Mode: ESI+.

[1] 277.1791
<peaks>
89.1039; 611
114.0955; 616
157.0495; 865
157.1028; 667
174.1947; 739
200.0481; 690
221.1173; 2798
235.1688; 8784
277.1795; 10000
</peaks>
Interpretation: Ion formula probably C17H25O3+. Estimated probability 0.80. Elutes at 0.3 min.
Peaks: m/z 221.1173 C13H17O3+ (loss of C4H8); m/z 235.1688 C15H23O2+ (loss of C2H2O); m/z 277.1795 C17H25O3+ precursor

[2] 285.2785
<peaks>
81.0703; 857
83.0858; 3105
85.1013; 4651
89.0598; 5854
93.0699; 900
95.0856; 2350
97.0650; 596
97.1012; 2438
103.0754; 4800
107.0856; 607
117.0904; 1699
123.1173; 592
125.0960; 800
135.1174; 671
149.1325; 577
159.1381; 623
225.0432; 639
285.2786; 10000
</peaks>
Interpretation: [M+H]+ of C18H36O2; a weak lead is stearic acid, CCCCCCCCCCCCCCCCCC(=O)O or something close to it. Likely class: Fatty Acyls. Estimated probability 0.54. Elutes at 0.4 min.
Chance of each structure for C18H36O2 [M+H]+: stearic acid, CCCCCCCCCCCCCCCCCC(=O)O: 0.54; 7,15-dimethylhexadecanoic acid, CC(C)CCCCCCCC(C)CCCCCC(=O)O: 0.03; 10,15-dimethylhexadecanoic acid, CC(C)CCCCC(C)CCCCCCCCC(=O)O: 0.03; not listed: 0.40
Peaks: m/z 81.0703 C6H9+; m/z 83.0858 C6H11+; m/z 85.1013 C6H13+; m/z 93.0699 C7H9+; m/z 95.0856 C7H11+; m/z 97.0650 C6H9O+; m/z 97.1012 C7H13+; m/z 103.0754 C5H11O2+; m/z 107.0856 C8H11+; m/z 117.0904 C6H13O2+; m/z 123.1173 C9H15+; m/z 125.0960 C8H13O+; m/z 135.1174 C10H15+; m/z 149.1325 C11H17+; m/z 159.1381 C9H19O2+; m/z 285.2786 C18H37O2+ precursor

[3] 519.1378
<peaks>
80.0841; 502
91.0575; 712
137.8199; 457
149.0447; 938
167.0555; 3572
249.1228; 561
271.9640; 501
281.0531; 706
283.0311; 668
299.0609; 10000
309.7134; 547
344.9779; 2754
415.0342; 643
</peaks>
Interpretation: Likely siloxane background ion. Estimated probability 0.95. Elutes at 0.5 min.

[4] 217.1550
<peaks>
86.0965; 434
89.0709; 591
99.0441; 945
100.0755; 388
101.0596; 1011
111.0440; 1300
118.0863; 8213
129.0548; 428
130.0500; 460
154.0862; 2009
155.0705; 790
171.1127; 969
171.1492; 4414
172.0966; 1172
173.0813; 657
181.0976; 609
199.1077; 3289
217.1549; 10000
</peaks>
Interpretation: C10H21N2O3+; most likely C10H20N2O3 as [M+H]+. No structure assigned. Estimated probability 0.77. Elutes at 0.5 min.
Peaks: m/z 86.0965 C5H12N+; m/z 89.0709 C3H9N2O+; m/z 99.0441 C5H7O2+; m/z 100.0755 C5H10NO+; m/z 101.0596 C5H9O2+; m/z 111.0440 C6H7O2+; m/z 118.0863 C5H12NO2+ (loss of C5H9NO); m/z 129.0548 C6H9O3+ (loss of C4H12N2); m/z 130.0500 C5H8NO3+ (loss of C5H13N); m/z 154.0862 C8H12NO2+ (loss of C2H9NO); m/z 171.1127 C8H15N2O2+ (loss of C2H6O); m/z 171.1492 C9H19N2O+ (loss of CH2O2); m/z 172.0966 C8H14NO3+ (loss of C2H7N); m/z 217.1549 C10H21N2O3+ precursor

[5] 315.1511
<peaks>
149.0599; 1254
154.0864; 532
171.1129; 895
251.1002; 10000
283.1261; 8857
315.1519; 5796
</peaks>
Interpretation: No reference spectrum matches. No confident formula. Neutral losses: CH4O to 283.1261. By mass alone: 171.1129 C8H15N2O2+. Elutes at 0.5 min.

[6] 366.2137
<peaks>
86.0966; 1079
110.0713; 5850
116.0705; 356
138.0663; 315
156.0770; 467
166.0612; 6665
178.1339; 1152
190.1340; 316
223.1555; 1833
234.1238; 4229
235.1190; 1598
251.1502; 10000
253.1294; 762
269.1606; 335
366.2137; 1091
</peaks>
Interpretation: [M+H]+ of C17H27N5O4; a weak lead is CC(C)CC(N)C(=O)NC(Cc1cnc[nH]1)C(=O)N1CCCC1C(=O)O or something close to it. Estimated probability 0.53. Elutes at 0.5 min.
Chance of each structure for C17H27N5O4 [M+H]+: CC(C)CC(N)C(=O)NC(Cc1cnc[nH]1)C(=O)N1CCCC1C(=O)O: 0.39; CCC(C)C(N)C(=O)NC(Cc1cnc[nH]1)C(=O)N1CCCC1C(=O)O: 0.17; not listed: 0.44
Peaks: m/z 86.0966 C5H12N+; m/z 110.0713 C5H8N3+; m/z 156.0770 C6H10N3O2+; m/z 166.0612 C7H8N3O2+; m/z 178.1339 C10H16N3+; m/z 223.1555 C11H19N4O+; m/z 234.1238 C12H16N3O2+; m/z 235.1190 C11H15N4O2+; m/z 251.1502 C12H19N4O2+; m/z 253.1294 C11H17N4O3+; m/z 366.2137 C17H28N5O4+ precursor

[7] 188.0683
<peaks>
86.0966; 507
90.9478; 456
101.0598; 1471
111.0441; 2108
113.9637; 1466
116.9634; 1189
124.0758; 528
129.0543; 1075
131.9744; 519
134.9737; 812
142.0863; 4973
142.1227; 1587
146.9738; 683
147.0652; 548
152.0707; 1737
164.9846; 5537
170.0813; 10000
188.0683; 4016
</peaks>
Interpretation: Composition C9H11NNaO2+; not identified further. Another ion of the same compound would help confirm this. Much of the strong signal is not assigned to this ion. Elutes at 0.6 min.

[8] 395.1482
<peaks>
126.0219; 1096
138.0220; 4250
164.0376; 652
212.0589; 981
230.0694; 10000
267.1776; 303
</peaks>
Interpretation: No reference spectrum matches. Ranked ion formulas (unconfirmed): C15H27N2O8S+, score 0.77. If right, neutral C15H26N2O8S, [M+H]+. Under C15H27N2O8S+: main product ions: 230.0694 C6H16NO6S+, 212.0589 C6H14NO5S+, 164.0376 C5H10NO3S+, 138.0220 C3H8NO3S+, 126.0219 C2H8NO3S+. Elutes at 0.6 min.

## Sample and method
Source: Amycolatopsis
Mass spectrometer: Q-Exactive
Study design: Non-targeted MS/MS profiling of extracts from Amycolatopsis cell cultures, with blank runs included.
Preparation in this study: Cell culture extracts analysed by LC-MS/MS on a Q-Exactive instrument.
Material: cell culture extract
Method: Q-Exactive LC-MS/MS
Project: Amycolatopsis Extracts
